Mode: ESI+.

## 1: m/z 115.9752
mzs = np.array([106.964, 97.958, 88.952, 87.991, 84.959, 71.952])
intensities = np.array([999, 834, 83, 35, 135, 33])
Likely inorganic or metal-containing ion. Elutes at 0.9 min.

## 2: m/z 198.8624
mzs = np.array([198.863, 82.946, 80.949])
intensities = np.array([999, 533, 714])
Likely inorganic or metal-containing ion. A better scan would help confirm this. Elutes at 1.2 min.

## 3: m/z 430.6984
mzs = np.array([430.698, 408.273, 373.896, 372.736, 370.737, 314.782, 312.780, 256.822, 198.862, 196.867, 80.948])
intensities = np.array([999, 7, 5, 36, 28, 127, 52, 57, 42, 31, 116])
Likely inorganic or metal-containing ion. Elutes at 1.3 min.

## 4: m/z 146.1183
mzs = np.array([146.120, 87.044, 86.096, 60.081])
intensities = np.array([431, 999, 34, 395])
Main product ions: 87.044 C4H7O2+, 60.081 C3H10N+. Tentatively Deoxycarnitine, C[N+](C)(C)CCCC(=O)O (C7H16NO2, [M]+). Elutes at 1.4 min.
Possible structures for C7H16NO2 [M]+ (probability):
0.67 Deoxycarnitine, C[N+](C)(C)CCCC(=O)O
0.16 Acetylcholine, CC(=O)OCC[N+](C)(C)C
0.17 none of these

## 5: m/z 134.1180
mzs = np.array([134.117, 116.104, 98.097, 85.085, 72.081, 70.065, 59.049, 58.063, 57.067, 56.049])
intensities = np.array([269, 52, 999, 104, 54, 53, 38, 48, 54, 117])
[M+H]+ of C6H15NO2, probably Diisopropanolamine, CC(O)CNCC(C)O. Elutes at 1.5 min.
Possible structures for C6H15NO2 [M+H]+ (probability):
0.87 Diisopropanolamine, CC(O)CNCC(C)O
0.13 none of these

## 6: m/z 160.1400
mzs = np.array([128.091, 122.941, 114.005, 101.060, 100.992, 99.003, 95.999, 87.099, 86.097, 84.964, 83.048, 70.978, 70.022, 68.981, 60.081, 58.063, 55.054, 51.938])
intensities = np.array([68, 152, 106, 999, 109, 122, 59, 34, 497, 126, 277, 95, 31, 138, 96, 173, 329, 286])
Unassigned. Elutes at 1.9 min.

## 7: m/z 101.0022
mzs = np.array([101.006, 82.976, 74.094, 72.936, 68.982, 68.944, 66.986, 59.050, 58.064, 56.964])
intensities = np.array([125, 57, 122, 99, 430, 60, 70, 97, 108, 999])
Likely inorganic or metal-containing ion. Elutes at 2.0 min.

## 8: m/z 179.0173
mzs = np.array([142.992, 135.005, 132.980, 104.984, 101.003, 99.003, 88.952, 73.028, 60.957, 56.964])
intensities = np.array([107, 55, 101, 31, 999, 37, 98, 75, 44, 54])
Tentatively Dimethyl sulfoxide, C[S+](C)[O-] (C2H6OS, [2M+Na]+). Another ion of the same compound would help confirm this. Elutes at 2.0 min.

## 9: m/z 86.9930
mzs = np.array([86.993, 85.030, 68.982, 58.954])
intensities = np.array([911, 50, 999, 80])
Likely inorganic or metal-containing ion. A better scan would help confirm this. Elutes at 2.2 min.

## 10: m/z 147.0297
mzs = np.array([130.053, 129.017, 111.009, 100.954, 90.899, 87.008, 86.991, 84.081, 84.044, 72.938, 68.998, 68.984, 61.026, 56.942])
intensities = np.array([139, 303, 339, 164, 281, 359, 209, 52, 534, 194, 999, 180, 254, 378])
Composition C5H7O5+; not identified further. A better scan would help confirm this. Some main peaks are unassigned, so the spectrum may be mixed. Elutes at 2.3 min.

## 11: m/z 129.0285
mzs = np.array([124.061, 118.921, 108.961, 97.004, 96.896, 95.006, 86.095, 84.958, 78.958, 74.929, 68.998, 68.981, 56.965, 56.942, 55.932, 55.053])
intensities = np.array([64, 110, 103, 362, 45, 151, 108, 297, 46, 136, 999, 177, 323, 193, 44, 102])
Likely inorganic or metal-containing ion. A better scan would help confirm this. Elutes at 2.6 min.

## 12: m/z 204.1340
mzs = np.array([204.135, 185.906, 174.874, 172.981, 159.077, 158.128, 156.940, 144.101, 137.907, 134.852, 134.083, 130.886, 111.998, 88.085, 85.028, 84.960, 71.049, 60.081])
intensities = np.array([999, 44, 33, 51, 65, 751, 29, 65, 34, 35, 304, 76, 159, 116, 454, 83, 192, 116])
Tentative composition C8H18N3O3+. This spectrum alone may not be enough to confirm it. Elutes at 2.6 min.
Possible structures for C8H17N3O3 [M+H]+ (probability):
0.14 CN=C(NC)NCCCC(O)C(=O)O (in silico)
0.86 none of these

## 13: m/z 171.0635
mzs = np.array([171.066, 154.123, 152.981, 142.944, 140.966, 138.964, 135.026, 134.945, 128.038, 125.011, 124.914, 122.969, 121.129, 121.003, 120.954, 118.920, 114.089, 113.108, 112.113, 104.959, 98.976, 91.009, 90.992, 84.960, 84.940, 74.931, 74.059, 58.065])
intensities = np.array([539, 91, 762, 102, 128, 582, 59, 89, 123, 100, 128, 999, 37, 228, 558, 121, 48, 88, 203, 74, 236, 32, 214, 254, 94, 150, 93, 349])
Likely inorganic or metal-containing ion. Elutes at 3.0 min.

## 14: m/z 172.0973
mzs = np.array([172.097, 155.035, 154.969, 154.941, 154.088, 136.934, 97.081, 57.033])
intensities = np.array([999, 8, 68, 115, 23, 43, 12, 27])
Tentative composition C8H14NO3+. Elutes at 3.4 min.

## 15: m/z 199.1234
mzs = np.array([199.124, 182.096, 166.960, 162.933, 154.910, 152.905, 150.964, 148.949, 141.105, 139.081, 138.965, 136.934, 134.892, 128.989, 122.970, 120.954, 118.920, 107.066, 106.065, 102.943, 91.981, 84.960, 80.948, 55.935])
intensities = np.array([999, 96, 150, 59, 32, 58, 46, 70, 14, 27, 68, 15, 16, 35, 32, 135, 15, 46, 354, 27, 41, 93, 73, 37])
Fragment formulas: 182.096 C13H12N+, 106.065 C7H8N+. Ion C13H15N2+, likely [M+H]+ of C13H14N2; structure open. Elutes at 3.6 min.

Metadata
Organism: Mus musculus
Mass spectrometer: 6545 Q-TOF LC/MS
Study design: Bronchoalveolar lavage fluid from mice with or without induced acute respiratory distress syndrome (ARDS) was profiled by untargeted LC-MS/MS. ARDS mice received sham, LPS, or engineered extracellular vesicles (IL4 or IL10) treatments, compared with healthy controls.
Material: bronchoalveolar lavage fluid
Extract: chloroform-methanol-water (1:3:1)
Health: ARDS
Treatment: ARDS, engineered EVs (IL10)
Latitude and longitude as deposited: 40.00 N, 83.02 W
Study: Untargeted metabolomics of mice BALF (treatment of ARDS with EVs) (POS mode 1E4 1E3)
Tags: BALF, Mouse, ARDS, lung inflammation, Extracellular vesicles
